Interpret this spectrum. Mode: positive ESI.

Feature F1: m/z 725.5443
337.2691 : 1.000 [C19H38NaO3+]; 361.2745 : 0.795 [C23H37O3+]; 666.4796 : 0.616; 363.2862 : 0.480 [C21H40NaO3+]; 362.2764 : 0.477; 203.1770 : 0.356; 184.0778 : 0.344; 364.2615 : 0.338 [C22H36O4+•]; 339.2811 : 0.336; 466.5295 : 0.306; 681.4727 : 0.306; 543.4832 : 0.290; 725.5494 : 0.285 [C40H79NaO7P+ (precursor)]; 452.4836 : 0.268; 279.2713 : 0.245; 121.0983 : 0.240; 277.2143 : 0.230; 561.5390 : 0.230; 667.4843 : 0.227; 269.2227 : 0.222; 120.9649 : 0.220; 392.2968 : 0.210
Result: Ion formula probably C40H79NaO7P+. This ion alone may not settle the call. (p = 0.84). RT = 711 s

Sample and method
Organism listed for the study: Pseudomonas aeruginosa group
Instrument: maXis
Material: sputum (uncultured)
Health: cystic fibrosis
Title: WinCF pH Experiments
Tags: cystic fibrosis
